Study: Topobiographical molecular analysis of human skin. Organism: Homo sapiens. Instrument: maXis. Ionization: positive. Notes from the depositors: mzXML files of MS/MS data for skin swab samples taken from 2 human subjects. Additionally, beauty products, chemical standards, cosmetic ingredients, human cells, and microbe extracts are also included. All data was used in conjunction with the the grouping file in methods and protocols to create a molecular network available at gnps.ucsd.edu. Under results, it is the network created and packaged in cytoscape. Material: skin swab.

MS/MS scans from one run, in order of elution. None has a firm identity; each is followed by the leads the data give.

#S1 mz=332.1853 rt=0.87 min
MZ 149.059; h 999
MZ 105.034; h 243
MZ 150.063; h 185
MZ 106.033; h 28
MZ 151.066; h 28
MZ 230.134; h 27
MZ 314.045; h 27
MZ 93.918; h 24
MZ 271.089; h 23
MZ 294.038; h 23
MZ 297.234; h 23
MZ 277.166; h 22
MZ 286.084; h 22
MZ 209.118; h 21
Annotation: Ion formula probably C19H26NO4+. This scan alone may not settle the call. Estimated probability 0.70.

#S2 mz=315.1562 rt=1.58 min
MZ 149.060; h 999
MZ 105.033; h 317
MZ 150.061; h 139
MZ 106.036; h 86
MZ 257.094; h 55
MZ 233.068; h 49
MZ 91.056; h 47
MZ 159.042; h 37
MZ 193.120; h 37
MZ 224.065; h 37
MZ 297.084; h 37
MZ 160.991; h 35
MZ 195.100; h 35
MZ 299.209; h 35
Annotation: Ion formula probably C17H24NaO4+. Estimated probability 0.54.
Candidates for C17H24O4 [M+Na]+, with the chance of each: 2-octanoyloxyethyl benzoate, CCCCCCCC(=O)OCCOC(=O)c1ccccc1: 20%; 2-(2-ethylhexanoyloxy)ethyl benzoate, CCCCC(CC)C(=O)OCCOC(=O)c1ccccc1: 5%; something else: 75%

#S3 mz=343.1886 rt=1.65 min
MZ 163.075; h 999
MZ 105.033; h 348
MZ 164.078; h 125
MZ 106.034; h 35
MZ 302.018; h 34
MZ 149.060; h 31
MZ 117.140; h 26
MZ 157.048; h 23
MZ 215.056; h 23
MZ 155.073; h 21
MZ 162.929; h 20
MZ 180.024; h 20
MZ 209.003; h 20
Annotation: Ion formula probably C21H27O4+. This scan alone may not settle the call. Estimated probability 0.72.

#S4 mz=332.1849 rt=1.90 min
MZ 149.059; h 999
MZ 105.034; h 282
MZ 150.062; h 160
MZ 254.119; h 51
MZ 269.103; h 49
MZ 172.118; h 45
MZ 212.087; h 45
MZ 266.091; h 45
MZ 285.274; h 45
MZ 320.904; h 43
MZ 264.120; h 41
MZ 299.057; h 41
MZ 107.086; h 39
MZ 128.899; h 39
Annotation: Ion formula probably C19H26NO4+. Likely class: Benzene and substituted derivatives. Estimated probability 0.76.

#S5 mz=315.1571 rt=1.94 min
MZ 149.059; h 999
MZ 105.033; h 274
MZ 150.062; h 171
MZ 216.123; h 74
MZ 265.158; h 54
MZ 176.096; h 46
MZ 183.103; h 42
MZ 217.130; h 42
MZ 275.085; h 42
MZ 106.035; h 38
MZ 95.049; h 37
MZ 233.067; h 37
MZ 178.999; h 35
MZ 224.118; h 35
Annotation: Ion formula probably C17H24NaO4+. Estimated probability 0.54.
Candidates for C17H24O4 [M+Na]+, with the chance of each: 2-octanoyloxyethyl benzoate, CCCCCCCC(=O)OCCOC(=O)c1ccccc1: 19%; 2-(2-ethylhexanoyloxy)ethyl benzoate, CCCCC(CC)C(=O)OCCOC(=O)c1ccccc1: 5%; something else: 76%

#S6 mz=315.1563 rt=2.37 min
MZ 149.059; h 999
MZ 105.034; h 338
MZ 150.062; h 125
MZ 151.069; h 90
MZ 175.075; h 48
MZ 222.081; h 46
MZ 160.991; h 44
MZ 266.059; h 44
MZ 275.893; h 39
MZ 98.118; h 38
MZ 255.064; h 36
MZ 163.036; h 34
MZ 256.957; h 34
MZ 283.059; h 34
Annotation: Ion formula probably C19H23O4+. This scan alone may not settle the call. Estimated probability 0.67.

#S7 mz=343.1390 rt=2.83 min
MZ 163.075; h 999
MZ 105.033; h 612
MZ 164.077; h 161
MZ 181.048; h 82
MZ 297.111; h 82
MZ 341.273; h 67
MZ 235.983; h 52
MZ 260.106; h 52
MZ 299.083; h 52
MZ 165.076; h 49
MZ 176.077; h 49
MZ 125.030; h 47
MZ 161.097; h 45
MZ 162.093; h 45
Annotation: Ion formula probably C17H19N4O4+. This scan alone may not settle the call. Estimated probability 0.74.

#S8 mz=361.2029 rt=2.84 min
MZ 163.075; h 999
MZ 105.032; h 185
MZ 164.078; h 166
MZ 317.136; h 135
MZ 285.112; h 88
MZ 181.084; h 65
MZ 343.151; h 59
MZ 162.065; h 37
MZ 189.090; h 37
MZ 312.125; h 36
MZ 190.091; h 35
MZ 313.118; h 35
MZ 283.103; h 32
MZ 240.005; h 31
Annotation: Ion formula probably C21H29O5+. This scan alone may not settle the call. Estimated probability 0.73.

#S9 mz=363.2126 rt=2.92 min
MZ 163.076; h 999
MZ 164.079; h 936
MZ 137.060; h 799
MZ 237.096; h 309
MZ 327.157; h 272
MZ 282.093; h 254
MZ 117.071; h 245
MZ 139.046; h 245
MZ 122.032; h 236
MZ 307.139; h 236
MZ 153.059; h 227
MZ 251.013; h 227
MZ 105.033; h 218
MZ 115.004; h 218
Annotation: Ion formula probably C21H31O5+. This scan alone may not settle the call. Much of the strong signal is not assigned to this ion.

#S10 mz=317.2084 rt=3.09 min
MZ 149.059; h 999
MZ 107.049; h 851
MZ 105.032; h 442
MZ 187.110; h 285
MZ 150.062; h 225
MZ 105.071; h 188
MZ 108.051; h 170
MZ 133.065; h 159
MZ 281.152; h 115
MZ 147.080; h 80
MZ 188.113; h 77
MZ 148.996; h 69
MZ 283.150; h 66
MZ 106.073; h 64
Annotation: Ion formula probably C20H29O3+. This scan alone may not settle the call. Estimated probability 0.70.
Candidates for C20H28O3 [M+H]+, with the chance of each: CC(C)c1cc(C=O)c(C2(C)CCCC(C)(C)C2C=O)cc1O: 24%; something else: 76%

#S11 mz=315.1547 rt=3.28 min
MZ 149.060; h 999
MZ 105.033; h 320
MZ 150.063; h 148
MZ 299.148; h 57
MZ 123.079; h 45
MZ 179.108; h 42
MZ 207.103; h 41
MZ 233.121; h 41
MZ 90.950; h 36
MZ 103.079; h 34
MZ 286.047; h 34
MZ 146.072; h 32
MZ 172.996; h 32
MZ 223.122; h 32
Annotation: Ion formula probably C17H24NaO4+. Estimated probability 0.54.
Candidates for C17H24O4 [M+Na]+, with the chance of each: 2-octanoyloxyethyl benzoate, CCCCCCCC(=O)OCCOC(=O)c1ccccc1: 19%; 2-(2-ethylhexanoyloxy)ethyl benzoate, CCCCC(CC)C(=O)OCCOC(=O)c1ccccc1: 5%; something else: 76%

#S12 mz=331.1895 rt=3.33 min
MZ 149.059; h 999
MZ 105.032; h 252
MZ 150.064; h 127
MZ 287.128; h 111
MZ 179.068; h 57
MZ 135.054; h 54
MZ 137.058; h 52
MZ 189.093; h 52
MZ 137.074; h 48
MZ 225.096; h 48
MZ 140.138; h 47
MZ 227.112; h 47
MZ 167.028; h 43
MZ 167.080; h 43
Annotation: Ion formula probably C20H27O4+. This scan alone may not settle the call. Estimated probability 0.66.

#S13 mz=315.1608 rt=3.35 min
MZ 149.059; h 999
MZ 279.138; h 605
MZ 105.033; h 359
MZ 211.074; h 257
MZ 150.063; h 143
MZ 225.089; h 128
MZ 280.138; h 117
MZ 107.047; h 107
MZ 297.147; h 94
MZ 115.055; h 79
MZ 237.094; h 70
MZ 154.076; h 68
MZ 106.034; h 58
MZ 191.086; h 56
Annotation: Precursor loses 2 H2O to 279.138. Likely formula C19H22O4 ([M+H]+, ion C19H23O4+). Estimated probability 0.81.

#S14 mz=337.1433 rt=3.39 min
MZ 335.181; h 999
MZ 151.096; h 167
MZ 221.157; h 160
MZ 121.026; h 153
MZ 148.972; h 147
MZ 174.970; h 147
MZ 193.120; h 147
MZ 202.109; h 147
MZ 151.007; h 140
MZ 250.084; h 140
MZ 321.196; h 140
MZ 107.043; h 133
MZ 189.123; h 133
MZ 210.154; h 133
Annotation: Ion formula probably C19H22NaO4+. This ion alone may not settle the call.

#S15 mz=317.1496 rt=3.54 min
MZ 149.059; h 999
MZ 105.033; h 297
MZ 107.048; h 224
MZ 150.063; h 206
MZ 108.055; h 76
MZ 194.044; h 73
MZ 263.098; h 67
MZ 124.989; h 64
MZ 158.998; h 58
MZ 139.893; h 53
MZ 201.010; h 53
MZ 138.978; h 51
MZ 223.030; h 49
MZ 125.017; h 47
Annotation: Likely formula C17H20N2O4 ([M+H]+, ion C17H21N2O4+). Estimated probability 0.78.

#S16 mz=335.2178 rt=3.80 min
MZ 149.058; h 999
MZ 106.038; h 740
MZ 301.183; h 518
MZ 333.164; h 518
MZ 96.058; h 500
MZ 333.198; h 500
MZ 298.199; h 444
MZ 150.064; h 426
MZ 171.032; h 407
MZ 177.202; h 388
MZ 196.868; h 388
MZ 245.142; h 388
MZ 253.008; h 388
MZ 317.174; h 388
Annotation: Ion formula probably C20H31O4+. This scan alone may not settle the call.

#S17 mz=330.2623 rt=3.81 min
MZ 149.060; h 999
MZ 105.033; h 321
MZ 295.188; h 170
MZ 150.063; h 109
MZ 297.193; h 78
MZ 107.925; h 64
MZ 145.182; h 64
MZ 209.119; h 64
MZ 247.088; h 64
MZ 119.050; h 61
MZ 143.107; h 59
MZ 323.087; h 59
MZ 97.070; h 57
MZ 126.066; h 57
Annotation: Ion formula probably C18H36NO4+. This scan alone may not settle the call. Estimated probability 0.79.

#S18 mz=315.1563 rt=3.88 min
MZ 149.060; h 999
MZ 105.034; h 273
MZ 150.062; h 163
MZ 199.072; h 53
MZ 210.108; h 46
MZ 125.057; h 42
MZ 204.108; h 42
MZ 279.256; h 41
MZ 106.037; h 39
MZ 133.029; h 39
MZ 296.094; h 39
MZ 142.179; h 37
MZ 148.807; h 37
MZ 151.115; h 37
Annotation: Ion formula probably C17H24NaO4+. Estimated probability 0.54.
Candidates for C17H24O4 [M+Na]+, with the chance of each: 2-octanoyloxyethyl benzoate, CCCCCCCC(=O)OCCOC(=O)c1ccccc1: 19%; 2-(2-ethylhexanoyloxy)ethyl benzoate, CCCCC(CC)C(=O)OCCOC(=O)c1ccccc1: 5%; something else: 76%

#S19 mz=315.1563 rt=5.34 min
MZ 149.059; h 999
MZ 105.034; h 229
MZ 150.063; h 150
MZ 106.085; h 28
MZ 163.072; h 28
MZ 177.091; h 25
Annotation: Ion formula probably C17H24NaO4+. Estimated probability 0.54.
Candidates for C17H24O4 [M+Na]+, with the chance of each: 2-octanoyloxyethyl benzoate, CCCCCCCC(=O)OCCOC(=O)c1ccccc1: 20%; 2-(2-ethylhexanoyloxy)ethyl benzoate, CCCCC(CC)C(=O)OCCOC(=O)c1ccccc1: 5%; something else: 75%

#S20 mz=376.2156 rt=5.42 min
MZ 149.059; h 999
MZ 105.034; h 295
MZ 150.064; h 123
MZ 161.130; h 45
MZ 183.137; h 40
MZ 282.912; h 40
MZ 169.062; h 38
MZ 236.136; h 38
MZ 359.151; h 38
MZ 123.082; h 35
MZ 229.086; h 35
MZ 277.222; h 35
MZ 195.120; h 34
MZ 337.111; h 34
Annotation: Ion formula probably C21H30NO5+. Estimated probability 0.73.

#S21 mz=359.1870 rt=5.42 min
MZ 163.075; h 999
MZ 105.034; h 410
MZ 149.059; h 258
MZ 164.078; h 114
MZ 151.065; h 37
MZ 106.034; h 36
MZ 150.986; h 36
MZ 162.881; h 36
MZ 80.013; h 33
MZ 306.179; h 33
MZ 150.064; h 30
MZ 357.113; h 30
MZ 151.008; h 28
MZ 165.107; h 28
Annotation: Ion formula probably C21H27O5+. This scan alone may not settle the call. Estimated probability 0.84.

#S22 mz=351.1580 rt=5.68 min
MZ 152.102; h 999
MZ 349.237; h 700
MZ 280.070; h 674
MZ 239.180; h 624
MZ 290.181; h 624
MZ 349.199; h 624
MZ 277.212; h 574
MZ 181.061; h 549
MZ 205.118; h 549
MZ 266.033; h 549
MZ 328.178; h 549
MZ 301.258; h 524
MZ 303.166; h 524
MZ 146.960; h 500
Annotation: Ion formula probably C20H24NaO4+. This ion alone may not settle the call.

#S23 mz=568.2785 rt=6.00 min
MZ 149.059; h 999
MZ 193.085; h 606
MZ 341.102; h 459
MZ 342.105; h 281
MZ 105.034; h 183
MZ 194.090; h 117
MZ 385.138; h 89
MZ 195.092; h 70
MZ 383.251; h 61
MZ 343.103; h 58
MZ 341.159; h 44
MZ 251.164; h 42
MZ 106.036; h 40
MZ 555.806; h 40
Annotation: Ion formula probably C28H42NO11+. Estimated probability 0.56.

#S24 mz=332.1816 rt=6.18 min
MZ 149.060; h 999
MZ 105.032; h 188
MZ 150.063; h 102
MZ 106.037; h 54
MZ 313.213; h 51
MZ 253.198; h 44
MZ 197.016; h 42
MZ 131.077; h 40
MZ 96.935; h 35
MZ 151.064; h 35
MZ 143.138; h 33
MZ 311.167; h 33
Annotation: Ion formula probably C19H26NO4+. This scan alone may not settle the call. Estimated probability 0.64.

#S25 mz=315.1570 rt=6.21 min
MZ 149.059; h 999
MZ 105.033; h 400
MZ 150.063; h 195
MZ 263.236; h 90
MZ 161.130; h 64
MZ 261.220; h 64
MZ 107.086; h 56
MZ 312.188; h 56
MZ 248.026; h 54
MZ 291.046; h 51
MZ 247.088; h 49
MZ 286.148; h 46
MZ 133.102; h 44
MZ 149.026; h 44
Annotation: Ion formula probably C17H24NaO4+. Estimated probability 0.54.
Candidates for C17H24O4 [M+Na]+, with the chance of each: 2-octanoyloxyethyl benzoate, CCCCCCCC(=O)OCCOC(=O)c1ccccc1: 19%; 2-(2-ethylhexanoyloxy)ethyl benzoate, CCCCC(CC)C(=O)OCCOC(=O)c1ccccc1: 5%; something else: 76%

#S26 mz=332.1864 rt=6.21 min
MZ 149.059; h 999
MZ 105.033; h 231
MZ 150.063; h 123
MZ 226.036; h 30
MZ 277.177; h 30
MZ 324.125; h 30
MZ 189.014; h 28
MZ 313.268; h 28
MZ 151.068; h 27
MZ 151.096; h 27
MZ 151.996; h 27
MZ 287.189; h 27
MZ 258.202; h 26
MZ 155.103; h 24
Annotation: Ion formula probably C19H26NO4+. This scan alone may not settle the call. Estimated probability 0.70.

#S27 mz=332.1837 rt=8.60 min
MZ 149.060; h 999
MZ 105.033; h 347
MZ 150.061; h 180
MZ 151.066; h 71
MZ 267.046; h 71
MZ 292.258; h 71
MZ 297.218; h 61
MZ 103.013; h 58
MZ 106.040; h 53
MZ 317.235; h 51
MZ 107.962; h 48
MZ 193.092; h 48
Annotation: Ion formula probably C19H26NO4+. This scan alone may not settle the call. Estimated probability 0.72.

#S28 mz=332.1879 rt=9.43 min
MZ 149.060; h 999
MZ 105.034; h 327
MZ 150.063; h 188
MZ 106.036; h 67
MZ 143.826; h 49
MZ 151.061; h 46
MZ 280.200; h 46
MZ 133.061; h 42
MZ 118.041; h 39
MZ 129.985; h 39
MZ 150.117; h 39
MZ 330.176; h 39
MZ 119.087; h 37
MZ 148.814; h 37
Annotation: Ion formula probably C19H26NO4+. Estimated probability 0.76.

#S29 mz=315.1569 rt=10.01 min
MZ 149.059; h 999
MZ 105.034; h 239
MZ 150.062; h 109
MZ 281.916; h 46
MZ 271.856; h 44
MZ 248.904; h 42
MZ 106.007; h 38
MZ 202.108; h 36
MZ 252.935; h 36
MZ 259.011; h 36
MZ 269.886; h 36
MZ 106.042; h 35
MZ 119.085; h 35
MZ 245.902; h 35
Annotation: Ion formula probably C19H23O4+. This scan alone may not settle the call. Estimated probability 0.76.
